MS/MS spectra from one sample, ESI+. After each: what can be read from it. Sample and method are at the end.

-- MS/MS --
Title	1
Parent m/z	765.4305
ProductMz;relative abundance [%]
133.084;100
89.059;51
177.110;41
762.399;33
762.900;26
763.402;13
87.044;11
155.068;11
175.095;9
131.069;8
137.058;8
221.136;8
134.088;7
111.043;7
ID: Fragments with one fitting formula: 89.059 C4H9O2+, 87.044 C4H7O2+. RT 275 s.

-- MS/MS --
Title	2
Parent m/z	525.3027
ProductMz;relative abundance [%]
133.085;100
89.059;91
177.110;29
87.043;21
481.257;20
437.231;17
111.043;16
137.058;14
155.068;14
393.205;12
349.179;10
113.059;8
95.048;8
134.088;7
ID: Fragments with one fitting formula: 89.059 C4H9O2+, 87.043 C4H7O2+. RT 276 s.

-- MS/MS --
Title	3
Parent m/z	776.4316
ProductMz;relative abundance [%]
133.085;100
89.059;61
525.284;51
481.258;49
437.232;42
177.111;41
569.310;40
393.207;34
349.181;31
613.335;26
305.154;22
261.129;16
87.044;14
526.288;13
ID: Fragments with one fitting formula: 89.059 C4H9O2+, 87.044 C4H7O2+. RT 277 s.

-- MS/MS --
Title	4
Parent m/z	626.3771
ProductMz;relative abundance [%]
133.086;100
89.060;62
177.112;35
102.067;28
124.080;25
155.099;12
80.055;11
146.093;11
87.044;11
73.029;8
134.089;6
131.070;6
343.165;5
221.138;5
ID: Fragments with one fitting formula: 89.060 C4H9O2+, 87.044 C4H7O2+, 73.029 C3H5O2+. RT 279 s.

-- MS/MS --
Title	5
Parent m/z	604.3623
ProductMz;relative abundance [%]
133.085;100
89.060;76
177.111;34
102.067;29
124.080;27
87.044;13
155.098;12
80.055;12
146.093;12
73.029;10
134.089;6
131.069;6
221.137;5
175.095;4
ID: Fragments with one fitting formula: 89.060 C4H9O2+, 87.044 C4H7O2+, 73.029 C3H5O2+. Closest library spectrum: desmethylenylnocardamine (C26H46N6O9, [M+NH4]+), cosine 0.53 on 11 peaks; too weak to name it. RT 278 s.

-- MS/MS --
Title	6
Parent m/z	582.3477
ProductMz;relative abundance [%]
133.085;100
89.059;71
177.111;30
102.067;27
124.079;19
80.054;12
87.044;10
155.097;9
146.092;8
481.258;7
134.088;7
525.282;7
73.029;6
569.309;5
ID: Fragments with one fitting formula: 89.059 C4H9O2+, 87.044 C4H7O2+, 73.029 C3H5O2+. RT 277 s.

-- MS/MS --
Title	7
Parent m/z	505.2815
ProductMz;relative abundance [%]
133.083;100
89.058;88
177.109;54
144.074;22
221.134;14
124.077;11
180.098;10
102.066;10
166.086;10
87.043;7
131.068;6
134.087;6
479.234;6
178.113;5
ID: Composition C21H45O13+; not identified further. Some main peaks are unassigned, so the spectrum may be mixed. RT 267 s.

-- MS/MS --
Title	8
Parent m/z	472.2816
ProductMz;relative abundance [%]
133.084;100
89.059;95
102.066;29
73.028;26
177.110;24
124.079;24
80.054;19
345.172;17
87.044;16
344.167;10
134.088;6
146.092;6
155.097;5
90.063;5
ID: Fragments with one fitting formula: 89.059 C4H9O2+, 87.044 C4H7O2+, 73.028 C3H5O2+. RT 263 s.

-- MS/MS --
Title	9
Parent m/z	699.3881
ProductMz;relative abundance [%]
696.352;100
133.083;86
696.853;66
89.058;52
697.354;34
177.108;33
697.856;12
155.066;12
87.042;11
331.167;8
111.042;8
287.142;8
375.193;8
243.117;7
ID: Fragments with one fitting formula: 89.058 C4H9O2+, 87.042 C4H7O2+. RT 268 s.

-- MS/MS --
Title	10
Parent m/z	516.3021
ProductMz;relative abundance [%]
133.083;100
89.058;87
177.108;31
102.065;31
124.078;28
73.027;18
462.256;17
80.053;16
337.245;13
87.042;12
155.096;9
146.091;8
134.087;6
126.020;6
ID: Fragments with one fitting formula: 146.091 C5H12N3O2+, 89.058 C4H9O2+, 87.042 C4H7O2+, 73.027 C3H5O2+. RT 270 s.

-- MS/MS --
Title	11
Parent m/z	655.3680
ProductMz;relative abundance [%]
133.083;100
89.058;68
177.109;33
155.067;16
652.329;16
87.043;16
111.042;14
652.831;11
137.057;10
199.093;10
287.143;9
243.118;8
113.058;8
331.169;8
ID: Fragments with one fitting formula: 89.058 C4H9O2+, 87.043 C4H7O2+. RT 266 s.

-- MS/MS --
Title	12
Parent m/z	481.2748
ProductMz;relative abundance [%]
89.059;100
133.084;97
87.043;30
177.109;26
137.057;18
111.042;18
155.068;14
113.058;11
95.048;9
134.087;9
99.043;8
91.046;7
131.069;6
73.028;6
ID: Tentative composition C26H41O8+. A better scan would help confirm this. Some main peaks are unassigned, so the spectrum may be mixed. RT 273 s.

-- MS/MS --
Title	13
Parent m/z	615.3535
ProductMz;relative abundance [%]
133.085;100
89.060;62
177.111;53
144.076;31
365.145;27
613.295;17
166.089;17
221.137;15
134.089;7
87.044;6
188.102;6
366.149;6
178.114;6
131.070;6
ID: Fragments with one fitting formula: 89.060 C4H9O2+, 87.044 C4H7O2+. RT 279 s.

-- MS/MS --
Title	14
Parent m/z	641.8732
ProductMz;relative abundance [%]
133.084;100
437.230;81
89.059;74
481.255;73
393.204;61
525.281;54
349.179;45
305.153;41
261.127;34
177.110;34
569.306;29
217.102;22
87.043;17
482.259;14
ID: Fragments with one fitting formula: 89.059 C4H9O2+, 87.043 C4H7O2+. RT 265 s.

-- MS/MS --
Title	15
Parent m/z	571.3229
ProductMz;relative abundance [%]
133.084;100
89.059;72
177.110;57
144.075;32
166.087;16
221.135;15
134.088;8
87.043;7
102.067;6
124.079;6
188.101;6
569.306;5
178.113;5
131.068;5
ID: Fragments with one fitting formula: 89.059 C4H9O2+, 87.043 C4H7O2+. RT 274 s.

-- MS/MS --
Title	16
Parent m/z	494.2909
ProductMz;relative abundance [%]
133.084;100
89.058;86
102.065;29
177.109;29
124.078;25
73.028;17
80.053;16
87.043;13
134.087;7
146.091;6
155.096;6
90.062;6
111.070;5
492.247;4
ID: Tentative composition C27H44NO5S+. A better scan would help confirm this. Some main peaks are unassigned, so the spectrum may be mixed. RT 267 s.

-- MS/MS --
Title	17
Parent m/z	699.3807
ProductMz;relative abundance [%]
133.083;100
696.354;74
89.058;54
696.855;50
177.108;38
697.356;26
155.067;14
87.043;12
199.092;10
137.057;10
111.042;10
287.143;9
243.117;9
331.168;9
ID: Fragments with one fitting formula: 89.058 C4H9O2+, 87.043 C4H7O2+. RT 269 s.

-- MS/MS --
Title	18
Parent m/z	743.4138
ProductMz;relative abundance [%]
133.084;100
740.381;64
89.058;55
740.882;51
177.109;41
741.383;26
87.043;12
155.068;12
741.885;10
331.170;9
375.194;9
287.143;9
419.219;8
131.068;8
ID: Fragments with one fitting formula: 89.058 C4H9O2+, 87.043 C4H7O2+. RT 271 s.

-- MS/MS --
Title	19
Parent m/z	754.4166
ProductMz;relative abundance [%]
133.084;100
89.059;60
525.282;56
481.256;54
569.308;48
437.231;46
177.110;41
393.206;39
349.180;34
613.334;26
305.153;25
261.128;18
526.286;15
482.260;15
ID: Fragments with one fitting formula: 89.059 C4H9O2+. Tentative formulas, best first: C42H60NO11+ (94% of fragment height). RT 275 s.

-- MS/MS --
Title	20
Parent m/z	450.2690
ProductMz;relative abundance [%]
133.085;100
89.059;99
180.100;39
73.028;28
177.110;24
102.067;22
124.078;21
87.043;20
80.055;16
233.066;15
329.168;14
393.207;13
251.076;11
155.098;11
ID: Fragments with one fitting formula: 89.059 C4H9O2+, 87.043 C4H7O2+, 73.028 C3H5O2+. RT 262 s.

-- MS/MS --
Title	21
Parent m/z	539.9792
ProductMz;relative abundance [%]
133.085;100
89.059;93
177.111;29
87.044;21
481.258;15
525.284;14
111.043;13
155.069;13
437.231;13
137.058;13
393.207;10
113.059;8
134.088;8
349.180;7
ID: Fragments with one fitting formula: 89.059 C4H9O2+, 87.044 C4H7O2+. RT 277 s.

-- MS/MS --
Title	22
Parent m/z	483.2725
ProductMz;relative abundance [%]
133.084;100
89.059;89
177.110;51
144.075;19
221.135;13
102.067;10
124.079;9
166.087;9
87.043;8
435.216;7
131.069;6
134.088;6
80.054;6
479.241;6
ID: Fragments with one fitting formula: 89.059 C4H9O2+, 87.043 C4H7O2+. RT 264 s.

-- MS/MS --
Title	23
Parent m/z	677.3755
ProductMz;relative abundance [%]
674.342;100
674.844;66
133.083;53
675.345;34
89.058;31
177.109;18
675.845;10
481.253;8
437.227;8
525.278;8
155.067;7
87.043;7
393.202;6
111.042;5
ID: Fragments with one fitting formula: 89.058 C4H9O2+, 87.043 C4H7O2+. RT 266 s.

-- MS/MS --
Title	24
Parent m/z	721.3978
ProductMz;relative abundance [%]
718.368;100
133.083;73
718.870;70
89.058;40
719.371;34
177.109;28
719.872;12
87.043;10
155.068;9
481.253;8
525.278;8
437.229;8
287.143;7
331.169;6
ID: Fragments with one fitting formula: 89.058 C4H9O2+, 87.043 C4H7O2+. RT 271 s.

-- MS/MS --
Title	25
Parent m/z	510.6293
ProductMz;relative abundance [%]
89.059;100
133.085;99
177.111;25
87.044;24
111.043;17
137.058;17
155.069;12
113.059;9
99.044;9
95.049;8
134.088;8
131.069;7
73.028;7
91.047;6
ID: Fragments with one fitting formula: 89.059 C4H9O2+, 87.044 C4H7O2+, 73.028 C3H5O2+. RT 276 s.

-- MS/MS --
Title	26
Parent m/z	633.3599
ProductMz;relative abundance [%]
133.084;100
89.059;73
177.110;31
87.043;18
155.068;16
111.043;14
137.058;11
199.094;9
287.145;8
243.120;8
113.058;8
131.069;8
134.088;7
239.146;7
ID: Fragments with one fitting formula: 89.059 C4H9O2+, 87.043 C4H7O2+. RT 264 s.

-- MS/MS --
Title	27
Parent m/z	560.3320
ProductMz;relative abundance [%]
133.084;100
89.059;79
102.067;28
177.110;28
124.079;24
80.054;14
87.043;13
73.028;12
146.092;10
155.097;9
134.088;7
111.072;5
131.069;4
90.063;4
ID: Fragments with one fitting formula: 89.059 C4H9O2+, 87.043 C4H7O2+, 73.028 C3H5O2+. RT 273 s.

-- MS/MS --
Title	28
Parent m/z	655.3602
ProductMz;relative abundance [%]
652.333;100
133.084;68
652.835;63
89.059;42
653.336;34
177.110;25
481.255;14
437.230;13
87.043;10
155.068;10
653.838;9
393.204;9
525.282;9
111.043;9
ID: Fragments with one fitting formula: 89.059 C4H9O2+, 87.043 C4H7O2+. RT 265 s.

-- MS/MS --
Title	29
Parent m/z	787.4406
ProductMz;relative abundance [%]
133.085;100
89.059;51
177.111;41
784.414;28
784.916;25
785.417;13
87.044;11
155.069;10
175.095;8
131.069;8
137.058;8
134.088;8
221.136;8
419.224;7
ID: Fragments with one fitting formula: 89.059 C4H9O2+, 87.044 C4H7O2+. RT 277 s.

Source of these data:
Species: Homo sapiens
Mass spectrometer: maXis
Study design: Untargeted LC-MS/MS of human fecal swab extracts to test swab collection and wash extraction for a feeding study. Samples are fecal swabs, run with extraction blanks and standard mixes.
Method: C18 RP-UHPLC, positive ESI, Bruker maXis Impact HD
Material: feces (swab extract)
Extract: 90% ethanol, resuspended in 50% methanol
Data set: feeding study
